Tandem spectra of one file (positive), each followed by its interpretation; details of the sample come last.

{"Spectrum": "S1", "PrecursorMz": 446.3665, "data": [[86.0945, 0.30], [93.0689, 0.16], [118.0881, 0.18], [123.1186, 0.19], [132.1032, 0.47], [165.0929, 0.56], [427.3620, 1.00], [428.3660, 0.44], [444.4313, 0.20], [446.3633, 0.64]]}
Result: Small ions: 123.1186 C9H15+, 118.0881 C5H12NO2+. Eluted at 10.8 min.

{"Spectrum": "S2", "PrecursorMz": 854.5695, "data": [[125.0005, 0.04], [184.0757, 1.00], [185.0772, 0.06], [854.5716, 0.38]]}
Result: Tentative composition C46H81NO11P+. Confidence 0.72. Eluted at 12.3 min.

{"Spectrum": "S3", "PrecursorMz": 512.5050, "data": [[252.2706, 0.05, "C17H34N+"], [256.2679, 0.14, "C16H34NO+"], [257.2715, 0.05], [282.2814, 0.25, "C18H36NO+"], [283.2784, 0.07], [300.2926, 0.35, "C18H38NO2+"], [301.3004, 0.06], [509.5549, 0.26], [510.5615, 0.11], [512.5048, 1.00, "precursor"]]}
Result: Tentative composition C32H66NO3+. Confidence 0.73. Eluted at 12.8 min.

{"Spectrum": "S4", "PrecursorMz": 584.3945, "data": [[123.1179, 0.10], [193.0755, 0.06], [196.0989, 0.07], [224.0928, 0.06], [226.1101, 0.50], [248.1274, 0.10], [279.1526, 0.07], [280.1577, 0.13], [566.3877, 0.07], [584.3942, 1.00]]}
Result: Formula candidates: C30H54N3O8+ 0.40. Neutral losses: H2O to 566.3877. Eluted at 10.2 min.

{"Spectrum": "S5", "PrecursorMz": 716.5211, "data": [[137.1354, 0.08, "C10H17+"], [154.1032, 0.06], [184.0749, 0.19, "C5H15NO4P+"], [289.1604, 0.08], [306.2949, 0.06], [551.5088, 0.06, "C35H67O4+"], [575.5075, 1.00, "C37H67O4+"], [576.5109, 0.35], [577.5126, 0.07], [716.5244, 0.41, "precursor"]]}
Result: Tentative composition C39H75NO8P+. Likely class: Glycerophospholipids. Confidence 0.90. Eluted at 13.6 min.

{"Spectrum": "S6", "PrecursorMz": 588.5385, "data": [[264.2702, 1.00, "C18H34N+"], [265.2796, 0.14], [282.2805, 0.15, "C18H36NO+"], [284.2939, 0.19, "C18H38NO+"], [552.5330, 0.15], [553.5061, 0.11, "C38H65O2+"], [570.5243, 0.57, "C38H68NO2+"], [571.5295, 0.18], [586.5297, 0.18], [588.5419, 0.56, "precursor"]]}
Result: Probably Cer 38:4;O2, C38H69NO3, as [M+H]+. Confidence 0.75. Eluted at 13.5 min.

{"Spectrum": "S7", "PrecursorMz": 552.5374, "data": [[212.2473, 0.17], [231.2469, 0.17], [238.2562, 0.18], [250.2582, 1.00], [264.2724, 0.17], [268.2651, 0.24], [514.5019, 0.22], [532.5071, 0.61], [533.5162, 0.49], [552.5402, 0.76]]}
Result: Tentative composition C35H70NO3+. Eluted at 13.6 min.

{"Spectrum": "S8", "PrecursorMz": 630.5456, "data": [[264.2717, 0.09, "C18H34N+"], [282.2832, 0.10, "C18H36NO+"], [300.2939, 0.10, "C18H38NO2+"], [318.3053, 0.09, "C18H40NO3+"], [612.5350, 0.28, "C40H70NO3+"], [613.5450, 0.12], [627.5684, 0.10], [628.5217, 0.08], [628.5682, 0.06], [630.5467, 1.00, "precursor"]]}
Result: Tentative composition C40H72NO4+. Confidence 0.80. Eluted at 13.0 min.

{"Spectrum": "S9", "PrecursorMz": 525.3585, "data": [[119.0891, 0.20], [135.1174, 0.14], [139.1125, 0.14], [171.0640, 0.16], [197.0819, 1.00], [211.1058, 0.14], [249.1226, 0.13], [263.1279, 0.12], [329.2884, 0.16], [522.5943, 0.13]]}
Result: Not annotated. Eluted at 11.4 min.

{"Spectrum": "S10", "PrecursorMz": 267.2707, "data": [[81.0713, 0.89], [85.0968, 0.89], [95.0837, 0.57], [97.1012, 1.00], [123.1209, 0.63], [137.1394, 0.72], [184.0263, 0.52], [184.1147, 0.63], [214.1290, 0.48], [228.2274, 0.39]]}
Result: Tentatively the lipid FOH 18:2 (C18H34O, [M+H]+). Much of the strong signal is not assigned to this ion. Eluted at 11.3 min.

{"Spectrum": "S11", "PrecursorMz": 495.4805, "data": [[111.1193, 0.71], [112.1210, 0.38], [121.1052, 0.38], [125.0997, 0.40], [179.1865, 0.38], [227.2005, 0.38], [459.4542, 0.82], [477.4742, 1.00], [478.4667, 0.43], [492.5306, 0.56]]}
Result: Tentative composition C32H63O3+. Eluted at 13.6 min.

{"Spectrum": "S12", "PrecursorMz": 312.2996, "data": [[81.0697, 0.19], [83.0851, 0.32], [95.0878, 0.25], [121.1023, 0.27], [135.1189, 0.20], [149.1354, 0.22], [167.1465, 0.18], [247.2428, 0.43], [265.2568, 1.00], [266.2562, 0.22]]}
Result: Neutral losses: C2H6O to 266.2562. Small ions: 95.0878 C7H11+, 83.0851 C6H11+. Eluted at 10.5 min.

{"Spectrum": "S13", "PrecursorMz": 408.3509, "data": [[118.0861, 1.00, "C5H12NO2+"], [121.1033, 0.12, "C9H13+"], [130.0829, 0.11], [133.1049, 0.18], [147.1193, 0.20, "C11H15+"], [161.1293, 0.10], [273.2621, 0.16, "C20H33+"], [291.2697, 0.23, "C20H35O+"], [392.3222, 0.12, "C24H42NO3+"], [408.3496, 0.61, "precursor"]]}
Result: Tentative composition C25H46NO3+. Confidence 0.87. Eluted at 10.7 min.

{"Spectrum": "S14", "PrecursorMz": 726.5045, "data": [[184.0745, 0.75, "C5H15NO4P+"], [185.0782, 0.07], [221.0695, 0.09], [299.2582, 0.16, "C18H35O3+"], [585.4887, 1.00, "C38H65O4+"], [586.4897, 0.35], [587.4855, 0.07, "C34H68O5P+"], [685.4364, 0.39], [686.4441, 0.27], [726.5076, 0.46, "precursor"]]}
Result: Tentative composition C40H73NO8P+. Confidence 0.58. Eluted at 12.5 min.

{"Spectrum": "S15", "PrecursorMz": 756.5510, "data": [[125.0018, 0.04, "C2H6O4P+"], [146.9843, 0.06, "C4H4O4P+"], [184.0757, 1.00], [185.0807, 0.05], [549.4952, 0.04], [571.4680, 0.06], [572.4832, 0.04], [695.4586, 0.07], [754.5373, 0.29], [756.5525, 0.29, "precursor"]]}
Result: C42H79NO8P+; most likely C42H78NO8P as [M+H]+. No structure assigned. Likely class: Glycerophospholipids. Confidence 0.84. Eluted at 14.7 min.

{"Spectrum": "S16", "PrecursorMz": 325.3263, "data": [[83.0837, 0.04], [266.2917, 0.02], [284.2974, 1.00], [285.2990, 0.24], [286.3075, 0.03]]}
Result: Formula candidates: C20H41N2O+ 0.17. Eluted at 11.7 min.

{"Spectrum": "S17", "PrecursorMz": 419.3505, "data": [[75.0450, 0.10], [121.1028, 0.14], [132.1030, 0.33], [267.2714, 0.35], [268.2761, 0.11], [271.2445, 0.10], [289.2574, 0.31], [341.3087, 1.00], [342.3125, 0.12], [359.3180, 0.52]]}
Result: Small ions: 121.1028 C9H13+, 75.0450 C3H7O2+. Eluted at 10.6 min.

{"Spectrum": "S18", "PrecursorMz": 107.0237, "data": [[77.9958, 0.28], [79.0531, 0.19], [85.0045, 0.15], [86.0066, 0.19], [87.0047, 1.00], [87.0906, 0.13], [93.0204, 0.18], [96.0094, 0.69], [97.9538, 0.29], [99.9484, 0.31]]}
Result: Unassigned. Eluted at 15.0 min.

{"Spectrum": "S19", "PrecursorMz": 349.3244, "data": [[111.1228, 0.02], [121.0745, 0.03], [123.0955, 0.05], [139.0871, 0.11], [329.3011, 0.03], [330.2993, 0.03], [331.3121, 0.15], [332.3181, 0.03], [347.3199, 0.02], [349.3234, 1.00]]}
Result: Neutral losses: H2O to 331.3121. Eluted at 11.1 min.

{"Spectrum": "S20", "PrecursorMz": 612.5344, "data": [[252.2709, 0.07, "C17H34N+"], [264.2722, 1.00, "C18H34N+"], [265.2729, 0.22], [265.2986, 0.07], [282.2824, 0.31, "C18H36NO+"], [283.2870, 0.07], [576.5042, 0.10], [594.5259, 0.99, "C40H68NO2+"], [595.5369, 0.31], [596.5369, 0.09]]}
Result: Tentatively the lipid Cer 40:6;O2 (C40H69NO3, [M+H]+). Confidence 0.55. Eluted at 13.4 min.

{"Spectrum": "S21", "PrecursorMz": 454.3338, "data": [[120.0821, 0.58, "C8H10N+"], [121.0829, 0.09], [133.1022, 0.07, "C10H13+"], [135.1183, 0.08, "C10H15+"], [166.0884, 0.74, "C9H12NO2+"], [167.0947, 0.06], [205.1950, 0.15, "C15H25+"], [271.2443, 0.16, "C20H31+"], [289.2563, 0.55, "C20H33O+"], [454.3337, 1.00, "precursor"]]}
Result: Tentatively the lipid FA 20:3 amide of phenylalanine (C29H43NO3, [M+H]+). Confidence 0.69. Eluted at 10.5 min.

{"Spectrum": "S22", "PrecursorMz": 826.5444, "data": [[184.0759, 1.00], [185.0765, 0.07], [188.0945, 0.09, "C8H14NO4+"], [523.4731, 0.77], [524.4802, 0.23], [822.6368, 0.12], [823.5648, 0.09], [823.6315, 0.09], [824.6111, 0.09], [826.5419, 0.35, "precursor"]]}
Result: Tentative composition C48H77NO8P+. Likely class: Glycerophospholipids. Confidence 0.75. Eluted at 12.2 min.

{"Spectrum": "S23", "PrecursorMz": 610.5186, "data": [[252.2690, 0.06, "C17H34N+"], [262.2560, 0.02], [264.2710, 1.00, "C18H34N+"], [265.2735, 0.23], [282.2787, 0.12, "C18H36NO+"], [283.2814, 0.04], [574.4992, 0.05, "C40H64NO+"], [592.5076, 0.74, "C40H66NO2+"], [593.5132, 0.23], [594.5084, 0.03]]}
Result: Probably Cer 40:7;O2, C40H67NO3, as [M+H]+. Confidence 0.76. Eluted at 13.0 min.

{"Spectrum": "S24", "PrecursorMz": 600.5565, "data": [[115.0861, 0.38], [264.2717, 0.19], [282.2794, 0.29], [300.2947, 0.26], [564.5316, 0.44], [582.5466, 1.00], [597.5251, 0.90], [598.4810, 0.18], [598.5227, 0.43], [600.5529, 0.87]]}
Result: Neutral losses: H2O to 582.5466. Small ions: 115.0861 C5H11N2O+. Eluted at 11.9 min.

{"Spectrum": "S25", "PrecursorMz": 349.3243, "data": [[123.0825, 0.04, "C8H11O+"], [135.0964, 0.10], [136.0981, 0.04], [163.1510, 0.06, "C12H19+"], [275.2478, 0.05, "C18H31N2+"], [316.2486, 0.04], [331.3129, 1.00, "C22H39N2+"], [332.3183, 0.14], [333.3207, 0.05], [349.3240, 0.82, "precursor"]]}
Result: Tentative composition C22H41N2O+. Confidence 0.59. Eluted at 11.5 min.

{"Spectrum": "S26", "PrecursorMz": 604.5319, "data": [[264.2740, 0.10], [265.2656, 0.06], [282.2808, 0.14, "C18H36NO+"], [300.2898, 0.18, "C18H38NO2+"], [586.5270, 0.27, "C38H68NO3+"], [587.5303, 0.13], [601.4857, 0.06], [601.5323, 0.06], [602.5286, 0.07], [604.5302, 1.00, "precursor"]]}
Result: Tentative composition C38H70NO4+. Likely class: Sphingolipids. Confidence 0.82. Eluted at 12.8 min.

{"Spectrum": "S27", "PrecursorMz": 540.5356, "data": [[97.1048, 0.08], [264.2751, 0.08], [282.2823, 0.35, "C18H36NO+"], [283.2817, 0.10], [284.2939, 0.13, "C18H38NO+"], [300.2942, 0.31, "C18H38NO2+"], [522.5260, 0.11, "C34H68NO2+"], [537.4841, 0.08], [538.5869, 0.14], [540.5376, 1.00, "precursor"]]}
Result: Tentative composition C34H70NO3+. Confidence 0.54. Eluted at 14.1 min.

{"Spectrum": "S28", "PrecursorMz": 540.5366, "data": [[255.9028, 0.04], [264.2654, 0.05], [282.2829, 0.24, "C18H36NO+"], [283.2850, 0.07], [300.2896, 0.26, "C18H38NO2+"], [522.5239, 0.03, "C34H68NO2+"], [537.5345, 0.04], [537.6157, 0.05], [538.5281, 0.04], [540.5358, 1.00, "precursor"]]}
Result: Tentative composition C34H70NO3+. Confidence 0.80. Eluted at 14.5 min.

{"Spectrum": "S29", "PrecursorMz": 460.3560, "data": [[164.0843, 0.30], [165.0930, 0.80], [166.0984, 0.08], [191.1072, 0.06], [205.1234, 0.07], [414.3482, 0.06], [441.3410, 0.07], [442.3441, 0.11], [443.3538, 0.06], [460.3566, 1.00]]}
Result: Formula candidates: C27H46N3O3+ 0.67; C25H51NO4P+ 0.26. Top candidate: [M+H]+ of C27H45N3O3. Under C27H46N3O3+: main product ions: 442.3441 C27H44N3O2+, 414.3482 C26H44N3O+, 205.1234 C13H17O2+, 191.1072 C12H15O2+, 165.0930 C10H13O2+. Neutral losses: H2O to 442.3441. Eluted at 10.7 min.

{"Spectrum": "S30", "PrecursorMz": 362.3658, "data": [[75.0424, 0.75], [76.0503, 0.12], [85.0976, 0.27], [93.0537, 0.78, "C3H9O3+"], [155.1854, 0.13], [343.3251, 0.15], [345.3351, 1.00, "C21H45O3+"], [346.3346, 0.14, "C20H44NO3+"], [353.8094, 0.11], [360.3281, 0.13]]}
Result: Tentative composition C21H48NO3+. Another ion of the same compound would help confirm this. Confidence 0.89. Eluted at 11.2 min.

{"Spectrum": "S31", "PrecursorMz": 348.2921, "data": [[81.0690, 0.33, "C6H9+"], [95.0868, 0.35, "C7H11+"], [133.1029, 0.36, "C10H13+"], [147.1175, 0.42, "C11H15+"], [207.1431, 0.48], [221.1609, 0.29], [271.2507, 0.33], [331.2632, 1.00, "C22H35O2+"], [332.2679, 0.61], [348.2893, 0.40, "precursor"]]}
Result: Tentative composition C22H38NO2+. Confidence 0.86. Eluted at 10.3 min.

{"Spectrum": "S32", "PrecursorMz": 444.3501, "data": [[86.0960, 0.26, "C5H12N+"], [118.0874, 0.12, "C5H12NO2+"], [132.1031, 0.53, "C6H14NO2+"], [165.0929, 0.48, "C10H13O2+"], [271.2457, 0.16, "C20H31+"], [313.2582, 0.25, "C22H33O+"], [427.3564, 0.23], [428.3621, 0.20], [442.4235, 0.20], [444.3484, 1.00, "precursor"]]}
Result: Tentative composition C28H46NO3+. Confidence 0.84. Eluted at 10.4 min.

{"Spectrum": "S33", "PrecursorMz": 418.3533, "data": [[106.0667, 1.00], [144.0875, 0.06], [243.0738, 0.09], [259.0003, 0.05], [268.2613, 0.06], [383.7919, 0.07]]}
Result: Formula candidates: C23H48NO5+ 0.43. Eluted at 14.0 min.

{"Spectrum": "S34", "PrecursorMz": 606.5457, "data": [[135.0854, 0.05], [252.2693, 0.08, "C17H34N+"], [264.2666, 0.15], [265.2675, 0.07], [282.2829, 0.28, "C18H36NO+"], [300.2920, 0.13, "C18H38NO2+"], [319.3011, 0.06, "C22H39O+"], [588.5309, 0.33], [589.5410, 0.17], [606.5469, 1.00, "precursor"]]}
Result: Tentative composition C38H72NO4+. Likely class: Sphingolipids. Confidence 0.82. Eluted at 13.3 min.

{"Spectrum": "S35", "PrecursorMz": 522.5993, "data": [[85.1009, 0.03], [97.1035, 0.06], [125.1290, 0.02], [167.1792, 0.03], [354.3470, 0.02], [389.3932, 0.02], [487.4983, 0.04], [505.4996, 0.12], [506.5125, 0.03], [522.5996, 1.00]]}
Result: Small ions: 167.1792 C12H23+, 97.1035 C7H13+, 85.1009 C6H13+. Eluted at 14.4 min.

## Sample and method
Organism or sample type: Mus musculus
Instrument: maXis
Preparation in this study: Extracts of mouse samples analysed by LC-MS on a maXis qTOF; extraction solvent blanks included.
Model: MUP-uPA
Genotype: Cd8a knockout
Title: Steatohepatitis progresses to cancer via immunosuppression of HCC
